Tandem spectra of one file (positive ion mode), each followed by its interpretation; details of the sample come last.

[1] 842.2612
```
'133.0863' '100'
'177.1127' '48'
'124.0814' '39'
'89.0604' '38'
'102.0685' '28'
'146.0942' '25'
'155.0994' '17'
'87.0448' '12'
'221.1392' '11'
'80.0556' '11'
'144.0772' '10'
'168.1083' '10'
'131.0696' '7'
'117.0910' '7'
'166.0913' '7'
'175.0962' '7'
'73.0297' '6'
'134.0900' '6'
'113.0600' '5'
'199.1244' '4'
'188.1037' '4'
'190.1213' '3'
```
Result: Low-mass fragments fit 89.0604 C4H9O2+, 87.0448 C4H7O2+. Often a marker: 89.0604 (polyethylene glycol unit); isomers are possible. tR 4.8 min.

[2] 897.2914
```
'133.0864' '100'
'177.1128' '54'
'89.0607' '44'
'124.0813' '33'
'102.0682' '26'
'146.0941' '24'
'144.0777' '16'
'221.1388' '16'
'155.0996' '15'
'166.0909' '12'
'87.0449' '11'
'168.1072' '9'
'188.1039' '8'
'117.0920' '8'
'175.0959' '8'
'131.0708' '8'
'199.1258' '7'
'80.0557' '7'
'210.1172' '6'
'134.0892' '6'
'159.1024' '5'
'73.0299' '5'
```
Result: Low-mass fragments fit 117.0920 C6H13O2+, 89.0607 C4H9O2+, 87.0449 C4H7O2+. Often a marker: 89.0607 (polyethylene glycol unit); isomers are possible. tR 4.8 min.

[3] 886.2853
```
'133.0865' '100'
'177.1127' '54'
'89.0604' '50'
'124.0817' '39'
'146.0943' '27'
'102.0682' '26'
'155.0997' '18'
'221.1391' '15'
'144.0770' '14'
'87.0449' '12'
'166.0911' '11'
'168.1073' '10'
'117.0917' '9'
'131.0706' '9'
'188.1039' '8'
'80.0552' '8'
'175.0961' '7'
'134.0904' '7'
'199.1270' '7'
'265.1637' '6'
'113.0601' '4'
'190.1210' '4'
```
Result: Low-mass fragments fit 117.0917 C6H13O2+, 89.0604 C4H9O2+, 87.0449 C4H7O2+. Often a marker: 89.0604 (polyethylene glycol unit); isomers are possible. tR 4.8 min.

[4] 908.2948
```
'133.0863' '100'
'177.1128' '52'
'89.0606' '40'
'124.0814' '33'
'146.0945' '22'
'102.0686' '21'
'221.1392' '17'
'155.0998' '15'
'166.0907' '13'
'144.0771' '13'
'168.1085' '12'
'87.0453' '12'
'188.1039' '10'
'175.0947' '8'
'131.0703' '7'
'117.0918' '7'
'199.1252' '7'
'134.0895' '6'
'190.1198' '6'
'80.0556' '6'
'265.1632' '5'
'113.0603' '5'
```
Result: Low-mass fragments fit 117.0918 C6H13O2+, 89.0606 C4H9O2+. Often a marker: 89.0606 (polyethylene glycol unit); isomers are possible. tR 4.8 min.

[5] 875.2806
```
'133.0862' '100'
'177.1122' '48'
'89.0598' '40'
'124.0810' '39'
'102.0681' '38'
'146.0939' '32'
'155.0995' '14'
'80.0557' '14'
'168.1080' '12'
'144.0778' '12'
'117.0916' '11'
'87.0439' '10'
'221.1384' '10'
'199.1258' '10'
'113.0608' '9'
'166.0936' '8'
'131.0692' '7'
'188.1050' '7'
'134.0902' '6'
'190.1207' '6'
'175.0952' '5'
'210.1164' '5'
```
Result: Low-mass fragments fit 117.0916 C6H13O2+, 113.0608 C6H9O2+, 89.0598 C4H9O2+, 87.0439 C4H7O2+. Often a marker: 89.0598 (polyethylene glycol unit); isomers are possible. tR 4.8 min.

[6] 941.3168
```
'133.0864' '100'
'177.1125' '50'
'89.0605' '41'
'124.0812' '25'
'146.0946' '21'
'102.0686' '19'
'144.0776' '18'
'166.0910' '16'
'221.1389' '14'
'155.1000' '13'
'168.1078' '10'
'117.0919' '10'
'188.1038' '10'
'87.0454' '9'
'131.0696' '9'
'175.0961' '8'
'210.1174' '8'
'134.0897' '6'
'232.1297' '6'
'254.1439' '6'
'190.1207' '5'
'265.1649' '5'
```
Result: Low-mass fragments fit 117.0919 C6H13O2+, 89.0605 C4H9O2+. Often a marker: 89.0605 (polyethylene glycol unit); isomers are possible. tR 4.8 min.

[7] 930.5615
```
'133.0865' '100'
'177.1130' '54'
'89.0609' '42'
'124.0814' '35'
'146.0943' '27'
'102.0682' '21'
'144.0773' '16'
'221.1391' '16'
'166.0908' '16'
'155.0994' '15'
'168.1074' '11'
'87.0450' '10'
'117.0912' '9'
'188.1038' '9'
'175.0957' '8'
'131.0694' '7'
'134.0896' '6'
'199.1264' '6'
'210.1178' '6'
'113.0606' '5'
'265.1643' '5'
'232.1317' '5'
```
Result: Low-mass fragments fit 113.0606 C6H9O2+, 87.0450 C4H7O2+. tR 4.8 min.

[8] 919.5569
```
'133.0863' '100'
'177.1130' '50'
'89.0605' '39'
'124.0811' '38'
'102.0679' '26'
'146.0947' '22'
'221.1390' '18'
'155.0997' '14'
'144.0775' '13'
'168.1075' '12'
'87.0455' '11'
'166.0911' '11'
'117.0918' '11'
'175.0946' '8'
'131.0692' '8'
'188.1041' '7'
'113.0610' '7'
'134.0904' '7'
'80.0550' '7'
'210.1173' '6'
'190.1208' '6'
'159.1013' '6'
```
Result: Low-mass fragments fit 117.0918 C6H13O2+, 89.0605 C4H9O2+. Often a marker: 89.0605 (polyethylene glycol unit); isomers are possible. tR 4.9 min.

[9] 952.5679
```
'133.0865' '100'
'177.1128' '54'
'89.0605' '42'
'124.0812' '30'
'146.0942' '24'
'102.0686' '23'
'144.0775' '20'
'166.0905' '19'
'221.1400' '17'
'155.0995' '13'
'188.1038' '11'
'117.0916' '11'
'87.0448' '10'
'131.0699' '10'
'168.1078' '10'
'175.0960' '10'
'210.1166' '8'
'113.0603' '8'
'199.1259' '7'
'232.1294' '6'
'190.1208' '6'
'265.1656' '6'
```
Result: Low-mass fragments fit 117.0916 C6H13O2+, 113.0603 C6H9O2+, 89.0605 C4H9O2+, 87.0448 C4H7O2+. Often a marker: 89.0605 (polyethylene glycol unit); isomers are possible. tR 4.9 min.

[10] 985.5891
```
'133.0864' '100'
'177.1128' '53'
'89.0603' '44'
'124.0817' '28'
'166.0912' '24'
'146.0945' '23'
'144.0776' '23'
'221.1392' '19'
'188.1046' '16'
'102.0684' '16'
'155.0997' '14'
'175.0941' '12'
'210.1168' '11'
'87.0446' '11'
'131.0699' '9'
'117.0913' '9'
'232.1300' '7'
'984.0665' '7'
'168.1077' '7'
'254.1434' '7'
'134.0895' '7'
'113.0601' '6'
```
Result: Low-mass fragments fit 117.0913 C6H13O2+, 113.0601 C6H9O2+, 89.0603 C4H9O2+, 87.0446 C4H7O2+. Often a marker: 89.0603 (polyethylene glycol unit); isomers are possible. tR 4.9 min.

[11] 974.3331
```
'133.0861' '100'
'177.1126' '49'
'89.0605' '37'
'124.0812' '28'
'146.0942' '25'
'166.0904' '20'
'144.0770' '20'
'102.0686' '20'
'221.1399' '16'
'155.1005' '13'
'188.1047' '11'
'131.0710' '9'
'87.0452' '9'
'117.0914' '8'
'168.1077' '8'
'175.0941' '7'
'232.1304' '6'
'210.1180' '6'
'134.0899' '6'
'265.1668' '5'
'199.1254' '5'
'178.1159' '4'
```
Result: Low-mass fragments fit 117.0914 C6H13O2+, 89.0605 C4H9O2+. Often a marker: 89.0605 (polyethylene glycol unit); isomers are possible. tR 4.9 min.

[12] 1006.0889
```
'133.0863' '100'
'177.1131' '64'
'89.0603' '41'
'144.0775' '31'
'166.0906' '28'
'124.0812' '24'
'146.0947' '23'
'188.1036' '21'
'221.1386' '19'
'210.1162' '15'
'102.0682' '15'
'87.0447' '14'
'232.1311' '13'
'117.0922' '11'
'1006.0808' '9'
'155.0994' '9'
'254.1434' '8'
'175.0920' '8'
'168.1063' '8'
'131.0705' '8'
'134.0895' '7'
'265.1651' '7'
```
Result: Low-mass fragments fit 89.0603 C4H9O2+, 87.0447 C4H7O2+. Often a marker: 89.0603 (polyethylene glycol unit); isomers are possible. tR 4.9 min.

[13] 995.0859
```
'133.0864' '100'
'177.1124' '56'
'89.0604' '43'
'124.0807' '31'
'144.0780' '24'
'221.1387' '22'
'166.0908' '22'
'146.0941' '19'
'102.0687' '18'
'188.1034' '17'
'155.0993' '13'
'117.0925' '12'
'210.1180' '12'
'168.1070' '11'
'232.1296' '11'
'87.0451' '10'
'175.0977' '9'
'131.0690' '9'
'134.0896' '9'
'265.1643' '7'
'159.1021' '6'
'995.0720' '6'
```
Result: Low-mass fragments fit 159.1021 C8H15O3+, 89.0604 C4H9O2+. Often a marker: 89.0604 (polyethylene glycol unit); isomers are possible. tR 4.9 min.

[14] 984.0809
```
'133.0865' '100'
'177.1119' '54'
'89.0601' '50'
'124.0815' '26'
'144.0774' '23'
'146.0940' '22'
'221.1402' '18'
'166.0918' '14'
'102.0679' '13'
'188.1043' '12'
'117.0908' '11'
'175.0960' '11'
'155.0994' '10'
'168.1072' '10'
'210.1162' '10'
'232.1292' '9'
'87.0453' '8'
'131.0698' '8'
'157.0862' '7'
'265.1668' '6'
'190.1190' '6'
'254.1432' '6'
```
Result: Low-mass fragments fit 89.0601 C4H9O2+. Often a marker: 89.0601 (polyethylene glycol unit); isomers are possible. tR 4.9 min.

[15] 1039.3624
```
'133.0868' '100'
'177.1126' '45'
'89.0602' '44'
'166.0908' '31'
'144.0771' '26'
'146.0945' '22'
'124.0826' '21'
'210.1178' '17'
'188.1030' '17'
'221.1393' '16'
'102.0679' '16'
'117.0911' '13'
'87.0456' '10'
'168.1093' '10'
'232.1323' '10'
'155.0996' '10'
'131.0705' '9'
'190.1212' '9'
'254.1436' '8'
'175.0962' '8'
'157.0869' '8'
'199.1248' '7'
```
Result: Low-mass fragments fit 157.0869 C8H13O3+, 89.0602 C4H9O2+. Often a marker: 89.0602 (polyethylene glycol unit); isomers are possible. tR 4.9 min.

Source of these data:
Source: Homo sapiens
MS platform: impact
Material: intestinal biopsy
Clinical group: inflammatory bowel disease
